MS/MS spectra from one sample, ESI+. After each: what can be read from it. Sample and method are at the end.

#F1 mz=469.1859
149.0235 91 C8H5O3+
199.0740 17 C13H11O2+
217.0847 14 C13H13O3+
221.1903 13
235.0966 89 C13H15O4+
236.1015 12
383.1147 12 C21H19O7+ loss of C5H10O
401.1252 100 C21H21O8+ loss of C5H8
402.1273 31
469.1851 37 precursor
-> Best ion formula, uncertain: C26H29O8+. tR 393 s.

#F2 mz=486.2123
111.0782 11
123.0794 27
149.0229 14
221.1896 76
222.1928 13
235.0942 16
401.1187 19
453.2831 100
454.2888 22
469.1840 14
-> Best ion formula, uncertain: C26H32NO8+. A better scan would help confirm this. Some main peaks are unassigned, so the spectrum may be mixed. tR 397 s.

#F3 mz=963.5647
341.2082 9 C20H30NaO3+
342.2130 3
393.1860 4
475.2656 11
476.2685 3
493.2776 100
494.2817 24
495.2857 6
-> Best ion formula, uncertain: C50H84NaO16+. tR 397 s.

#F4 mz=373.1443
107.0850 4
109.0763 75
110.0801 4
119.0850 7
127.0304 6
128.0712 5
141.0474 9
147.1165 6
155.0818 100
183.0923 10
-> Small ions: 147.1165 C11H15+, 119.0850 C9H11+, 109.0763 C6H9N2+. Formula: undetermined. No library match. tR 399 s.

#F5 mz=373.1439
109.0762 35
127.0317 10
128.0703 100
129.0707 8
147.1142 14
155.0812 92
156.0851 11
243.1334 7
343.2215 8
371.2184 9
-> Small ions: 109.0762 C6H9N2+. Formula: undetermined. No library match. tR 403 s.

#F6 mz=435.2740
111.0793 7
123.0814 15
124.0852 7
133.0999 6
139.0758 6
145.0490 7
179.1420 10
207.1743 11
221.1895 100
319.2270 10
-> Ranked ion formulas (unconfirmed): C25H39O6+ (78% of fragment height). Top candidate: [M+H]+ of C25H38O6. Under C25H39O6+: fragments: 319.2270 C20H31O3+, 221.1895 C15H25O+, 207.1743 C14H23O+, 179.1420 C12H19O+, 145.0490 C6H9O4+, 139.0758 C8H11O2+, 123.0814 C8H11O+, 111.0793 C7H11O+. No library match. tR 409 s.

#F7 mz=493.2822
123.0810 4 C8H11O+
157.0479 21 C5H10NaO4+
221.1904 13 C15H25O+
254.0765 13
341.2100 69
342.2133 14
393.1888 12 C19H30NaO7+ loss of C6H12O
475.2676 37 C25H40NaO7+ loss of H2O
476.2693 10
493.2808 100 precursor
-> Ion C25H42NaO8+, likely [M+Na]+ of C25H42O8; structure open. tR 414 s.
Chance of each structure for C25H42O8 [M+Na]+: CCCCCC(O)C=CC1C(=O)CC(O)C1CCCCCCC(=O)OC(CO)COC(C)=O 0.16 | CCCCCC(O)C=CC1C(=O)CC(O)C1CCCCCCC(=O)OCC(CO)OC(C)=O 0.13 | CCCCCC(O)C=CC1C(=O)CC(O)C1CCCCCCC(=O)OCC(O)COC(C)=O 0.10 | other 0.61

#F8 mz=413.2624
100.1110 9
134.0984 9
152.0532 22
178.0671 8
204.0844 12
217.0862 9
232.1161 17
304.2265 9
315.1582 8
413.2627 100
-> Small ions: 100.1110 C6H14N+. Formula: undetermined. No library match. tR 423 s.

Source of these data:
Organism: Cyanobacteria
MS platform: maXis
Study: Cyanobacteria Plate 32 33 34
MassIVE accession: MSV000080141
